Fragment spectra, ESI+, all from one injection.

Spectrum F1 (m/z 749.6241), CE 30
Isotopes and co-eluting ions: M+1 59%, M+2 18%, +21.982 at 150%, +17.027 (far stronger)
• Mz 81.0700 rel 3125 id C6H9+
• Mz 83.0856 rel 678 id C6H11+
• Mz 93.0700 rel 983 id C7H9+
• Mz 95.0856 rel 3555 id C7H11+
• Mz 107.0857 rel 1547 id C8H11+
• Mz 109.1013 rel 3013 id C8H13+
• Mz 119.0857 rel 828 id C9H11+
• Mz 121.1014 rel 1721
• Mz 123.1169 rel 1880 id C9H15+
• Mz 133.1012 rel 852 id C10H13+
• Mz 135.1169 rel 1702
• Mz 137.1326 rel 853 id C10H17+
• Mz 147.1170 rel 1069 id C11H15+
• Mz 149.1327 rel 1967 id C11H17+
• Mz 151.0755 rel 8203 id C9H11O2+
• Mz 159.1169 rel 656 id C12H15+
• Mz 161.1326 rel 1092 id C12H17+
• Mz 163.1483 rel 1172 id C12H19+
• Mz 165.0911 rel 690 id C10H13O2+
• Mz 175.1484 rel 899 id C13H19+
• Mz 177.1639 rel 818 id C13H21+
• Mz 189.0910 rel 859 id C12H13O2+
• Mz 189.1639 rel 704 id C14H21+
• Mz 191.1068 rel 1353 id C12H15O2+
• Mz 203.1068 rel 1213 id C13H15O2+
• Mz 203.1796 rel 782 id C15H23+
• Mz 217.1954 rel 641 id C16H25+
• Mz 749.6235 rel 10000 id C53H81O2+ precursor
Assignment: Tentative composition C53H81O2+. Class: Prenol lipids. RT 558 s.
Possible structures for C53H80O2 [M+H]+ (probability): Plastoquinone, CC(C)=CCCC(C)=CCCC(C)=CCCC(C)=CCCC(C)=CCCC(C)=CCCC(C)=CCCC(C)=CCCC(C)=CCC1=CC(=O)C(C)=C(C)C1=O: 23%; CC(C)=CCCC(C)=CCCC(C)=CCCC(C)=CCCC(C)=CCCC=C(C)CCC(C)=CCCC(C)=CCCC(C)=CCC1=CC(=O)C(C)=C(C)C1=O: 4%; not listed: 73%

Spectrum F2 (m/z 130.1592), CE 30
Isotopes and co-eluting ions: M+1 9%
• Mz 74.0966 rel 1003 id C4H12N+
• Mz 88.1123 rel 5508 id C5H14N+
• Mz 130.1592 rel 10000 id C8H20N+ precursor
Assignment: Composition C8H20N+; not identified further. RT 558 s.

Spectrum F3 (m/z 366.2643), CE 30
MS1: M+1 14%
• Mz 88.1122 rel 10000 id C5H14N+
Assignment: Composition C21H36NO4+; not identified further. This scan alone may not settle the call. RT 559 s.

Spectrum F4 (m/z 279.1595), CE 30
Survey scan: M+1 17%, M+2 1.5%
• Mz 149.0235 rel 10000 id C8H5O3+
Assignment: [M+H]+ of C16H22O4; a weak lead is Dibutyl phthalate, CCCCOC(=O)c1ccccc1C(=O)OCCCC or something close to it. Class: Benzene and substituted derivatives. RT 560 s.
Possible structures for C16H22O4 [M+H]+ (probability): Dibutyl phthalate, CCCCOC(=O)c1ccccc1C(=O)OCCCC: 47%; Diisobutyl phthalate, CC(C)COC(=O)c1ccccc1C(=O)OCC(C)C: 5%; Octyl hydrogen phthalate, CCCCCCCCOC(=O)c1ccccc1C(=O)O: 5%; not listed: 43%

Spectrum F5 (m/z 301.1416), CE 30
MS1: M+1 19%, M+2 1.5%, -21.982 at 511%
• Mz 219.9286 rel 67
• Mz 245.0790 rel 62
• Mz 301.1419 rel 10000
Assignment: Tentative composition C16H22NaO4+. RT 565 s.

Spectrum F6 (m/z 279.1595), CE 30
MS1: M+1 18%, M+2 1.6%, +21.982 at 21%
• Mz 149.0236 rel 10000 id C8H5O3+
• Mz 205.0864 rel 220
Assignment: [M+H]+ of C16H22O4; a weak lead is Dibutyl phthalate, CCCCOC(=O)c1ccccc1C(=O)OCCCC or something close to it. Class: Benzene and substituted derivatives. RT 566 s.
Possible structures for C16H22O4 [M+H]+ (probability): Dibutyl phthalate, CCCCOC(=O)c1ccccc1C(=O)OCCCC: 48%; Diisobutyl phthalate, CC(C)COC(=O)c1ccccc1C(=O)OCC(C)C: 6%; Octyl hydrogen phthalate, CCCCCCCCOC(=O)c1ccccc1C(=O)O: 5%; not listed: 41%

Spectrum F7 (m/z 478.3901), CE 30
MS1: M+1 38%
• Mz 88.1123 rel 10000 id C5H14N+
• Mz 217.0552 rel 579
Assignment: Tentative composition C29H52NO4+. Class: Steroids and steroid derivatives. This scan alone may not settle the call. RT 566 s.

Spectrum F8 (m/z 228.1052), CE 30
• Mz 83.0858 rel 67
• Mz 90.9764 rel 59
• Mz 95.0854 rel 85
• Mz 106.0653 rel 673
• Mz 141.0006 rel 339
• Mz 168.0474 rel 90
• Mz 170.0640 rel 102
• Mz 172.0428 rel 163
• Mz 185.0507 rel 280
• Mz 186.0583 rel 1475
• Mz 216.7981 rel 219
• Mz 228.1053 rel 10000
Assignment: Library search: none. Candidate ion formulas, none certain: C11H18NO2S+ 0.70. Top candidate: [M+H]+ of C11H17NO2S. If C11H18NO2S+: main product ions: 186.0583 C8H12NO2S+, 172.0428 C7H10NO2S+, 170.0640 C8H12NOS+, 168.0474 C8H10NOS+, 141.0006 C6H5O2S+, 106.0653 C7H8N+, 95.0854 C7H11+, 83.0858 C6H11+. Losses from the precursor: C3H6 to 186.0583, C4H8 to 172.0428. RT 566 s.

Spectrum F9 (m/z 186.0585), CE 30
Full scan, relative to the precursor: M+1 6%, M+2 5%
• Mz 93.0576 rel 113 id C6H7N+•
• Mz 106.0653 rel 665 id C7H8N+
• Mz 168.0477 rel 220 id C8H10NOS+
• Mz 186.0583 rel 10000 id C8H12NO2S+ precursor
Assignment: Tentative composition C8H12NO2S+. The call may need more than this one scan. RT 568 s.

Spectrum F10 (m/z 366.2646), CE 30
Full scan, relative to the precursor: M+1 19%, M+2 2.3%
• Mz 88.0760 rel 376
• Mz 88.1123 rel 10000 id C5H14N+
• Mz 214.8643 rel 519
Assignment: Tentative composition C21H36NO4+. RT 569 s.

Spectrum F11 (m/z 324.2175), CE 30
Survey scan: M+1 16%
• Mz 80.9480 rel 651
• Mz 149.0235 rel 10000 id C8H5O3+
• Mz 205.0863 rel 948
• Mz 213.1963 rel 3521
• Mz 304.2087 rel 540
• Mz 315.3738 rel 456
Assignment: C18H30NO4+; most likely C18H26O4 as [M+NH4]+. No structure assigned. RT 569 s.
Possible structures for C18H26O4 [M+NH4]+ (probability): 1-O-butyl 2-O-hexyl benzene-1,2-dicarboxylate, CCCCCCOC(=O)c1ccccc1C(=O)OCCCC: 12%; not listed: 88%

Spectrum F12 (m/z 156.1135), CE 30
• Mz 84.0810 rel 1321 id C5H10N+
• Mz 111.0918 rel 10000 id C6H11N2+
• Mz 112.0758 rel 625 id C6H10NO+
• Mz 156.1135 rel 1467 id C7H14N3O+ precursor
Assignment: C7H14N3O+; most likely C7H13N3O as [M+H]+. No structure assigned. Class: Carboxylic acids and derivatives. RT 570 s.

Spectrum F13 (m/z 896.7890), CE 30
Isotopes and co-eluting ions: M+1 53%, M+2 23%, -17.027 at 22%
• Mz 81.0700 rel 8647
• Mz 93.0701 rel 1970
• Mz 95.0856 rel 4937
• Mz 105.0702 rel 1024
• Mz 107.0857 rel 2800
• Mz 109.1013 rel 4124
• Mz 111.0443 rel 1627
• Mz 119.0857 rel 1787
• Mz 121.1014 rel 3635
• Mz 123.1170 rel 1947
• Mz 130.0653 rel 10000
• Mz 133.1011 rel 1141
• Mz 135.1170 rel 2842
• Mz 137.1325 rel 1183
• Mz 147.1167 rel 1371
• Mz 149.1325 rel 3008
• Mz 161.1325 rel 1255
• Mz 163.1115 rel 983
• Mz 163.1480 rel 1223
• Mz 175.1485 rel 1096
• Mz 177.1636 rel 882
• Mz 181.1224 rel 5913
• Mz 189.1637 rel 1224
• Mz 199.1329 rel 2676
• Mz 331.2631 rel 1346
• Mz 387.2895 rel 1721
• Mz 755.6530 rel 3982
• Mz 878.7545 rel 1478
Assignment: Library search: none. No confident formula. Low-mass fragments fit 163.1480 C12H19+, 163.1115 C11H15O+, 161.1325 C12H17+, 149.1325 C11H17+, 147.1167 C11H15+, 137.1325 C10H17+, 133.1011 C10H13+, 130.0653 C9H8N+, 123.1170 C9H15+, 119.0857 C9H11+, 111.0443 C6H7O2+, 109.1013 C8H13+, 107.0857 C8H11+, 105.0702 C8H9+, 95.0856 C7H11+, 93.0701 C7H9+, 81.0700 C6H9+. Possible markers: 130.0653 (indole methylene). RT 572 s.

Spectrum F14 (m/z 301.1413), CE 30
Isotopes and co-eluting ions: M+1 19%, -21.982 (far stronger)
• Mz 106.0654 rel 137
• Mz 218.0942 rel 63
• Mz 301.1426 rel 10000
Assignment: Composition C16H22NaO4+; not identified further. This scan alone may not settle the call. RT 573 s.

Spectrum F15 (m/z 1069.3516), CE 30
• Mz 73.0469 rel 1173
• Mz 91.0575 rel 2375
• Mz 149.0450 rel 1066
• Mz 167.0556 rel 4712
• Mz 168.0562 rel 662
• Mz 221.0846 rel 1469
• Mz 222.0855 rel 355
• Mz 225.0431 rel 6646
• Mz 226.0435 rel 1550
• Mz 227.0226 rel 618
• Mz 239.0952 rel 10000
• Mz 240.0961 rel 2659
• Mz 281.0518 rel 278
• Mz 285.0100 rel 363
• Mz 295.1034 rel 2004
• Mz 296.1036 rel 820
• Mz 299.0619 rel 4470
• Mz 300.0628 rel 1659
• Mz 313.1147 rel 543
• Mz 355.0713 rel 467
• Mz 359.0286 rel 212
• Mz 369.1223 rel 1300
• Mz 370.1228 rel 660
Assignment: Likely siloxane background ion. RT 574 s.

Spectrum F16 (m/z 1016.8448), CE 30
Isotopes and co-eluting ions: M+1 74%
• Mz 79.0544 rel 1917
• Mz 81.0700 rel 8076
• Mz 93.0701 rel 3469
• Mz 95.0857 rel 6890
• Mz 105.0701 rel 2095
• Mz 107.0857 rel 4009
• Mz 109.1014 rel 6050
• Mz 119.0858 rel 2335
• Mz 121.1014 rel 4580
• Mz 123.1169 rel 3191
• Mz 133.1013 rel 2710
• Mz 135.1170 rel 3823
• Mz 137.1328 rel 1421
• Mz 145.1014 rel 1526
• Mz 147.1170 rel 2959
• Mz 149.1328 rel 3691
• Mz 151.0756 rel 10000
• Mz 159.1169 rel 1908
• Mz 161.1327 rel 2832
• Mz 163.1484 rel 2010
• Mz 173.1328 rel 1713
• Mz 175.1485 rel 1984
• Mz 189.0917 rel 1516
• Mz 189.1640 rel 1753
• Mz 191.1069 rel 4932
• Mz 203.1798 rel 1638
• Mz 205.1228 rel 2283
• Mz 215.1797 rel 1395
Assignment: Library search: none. No confident formula. Low-mass fragments fit 173.1328 C13H17+, 163.1484 C12H19+, 161.1327 C12H17+, 159.1169 C12H15+, 151.0756 C9H11O2+, 149.1328 C11H17+, 147.1170 C11H15+, 145.1014 C11H13+, 137.1328 C10H17+, 133.1013 C10H13+, 123.1169 C9H15+, 119.0858 C9H11+, 109.1014 C8H13+, 107.0857 C8H11+, 105.0701 C8H9+, 95.0857 C7H11+, 93.0701 C7H9+, 81.0700 C6H9+, 79.0544 C6H7+. RT 575 s.

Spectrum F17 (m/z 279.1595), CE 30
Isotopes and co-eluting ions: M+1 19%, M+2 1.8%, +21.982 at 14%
• Mz 149.0235 rel 10000 id C8H5O3+
Assignment: [M+H]+ of C16H22O4; a weak lead is Dibutyl phthalate, CCCCOC(=O)c1ccccc1C(=O)OCCCC or something close to it. Class: Benzene and substituted derivatives. This scan alone may not settle the call. RT 576 s.
Possible structures for C16H22O4 [M+H]+ (probability): Dibutyl phthalate, CCCCOC(=O)c1ccccc1C(=O)OCCCC: 44%; Diisobutyl phthalate, CC(C)COC(=O)c1ccccc1C(=O)OCC(C)C: 6%; Octyl hydrogen phthalate, CCCCCCCCOC(=O)c1ccccc1C(=O)O: 5%; Butyl isobutyl phthalate, CCCCOC(=O)c1ccccc1C(=O)OCC(C)C: 3%; not listed: 42%

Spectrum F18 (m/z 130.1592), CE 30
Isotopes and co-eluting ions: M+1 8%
• Mz 74.0966 rel 1116 id C4H12N+
• Mz 88.1123 rel 5288 id C5H14N+
• Mz 94.6412 rel 127
• Mz 130.1593 rel 10000 id C8H20N+ precursor
Assignment: Composition C8H20N+; not identified further. Class: Organonitrogen compounds. RT 576 s.

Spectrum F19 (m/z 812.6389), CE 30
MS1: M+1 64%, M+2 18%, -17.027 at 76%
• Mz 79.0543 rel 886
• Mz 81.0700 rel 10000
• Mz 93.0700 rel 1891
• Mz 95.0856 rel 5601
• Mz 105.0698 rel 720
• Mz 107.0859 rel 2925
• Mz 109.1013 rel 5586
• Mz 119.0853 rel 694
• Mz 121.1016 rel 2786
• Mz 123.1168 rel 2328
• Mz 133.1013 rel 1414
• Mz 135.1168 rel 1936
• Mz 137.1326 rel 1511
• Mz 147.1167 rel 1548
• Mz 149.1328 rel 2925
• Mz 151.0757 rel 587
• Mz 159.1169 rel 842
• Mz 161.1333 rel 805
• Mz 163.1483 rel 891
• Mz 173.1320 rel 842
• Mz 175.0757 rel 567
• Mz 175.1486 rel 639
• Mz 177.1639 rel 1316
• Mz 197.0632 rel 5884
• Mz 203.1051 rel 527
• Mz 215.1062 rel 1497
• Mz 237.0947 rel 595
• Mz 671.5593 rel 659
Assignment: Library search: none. No confident formula. Low-mass fragments fit 163.1483 C12H19+, 159.1169 C12H15+, 151.0757 C9H11O2+, 149.1328 C11H17+, 147.1167 C11H15+, 137.1326 C10H17+, 133.1013 C10H13+, 123.1168 C9H15+, 119.0853 C9H11+, 109.1013 C8H13+, 107.0859 C8H11+, 105.0698 C8H9+, 95.0856 C7H11+, 93.0700 C7H9+, 81.0700 C6H9+, 79.0543 C6H7+. RT 578 s.

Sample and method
Organism: Arabidopsis thaliana
Instrument: Thermo Q Exactive HF hybrid Orbitrap
Material: plant tissue
Method: lipidomics, CSH C18, positive mode
Study: Arabidopsis Nit1 knockout metabolomics
Repository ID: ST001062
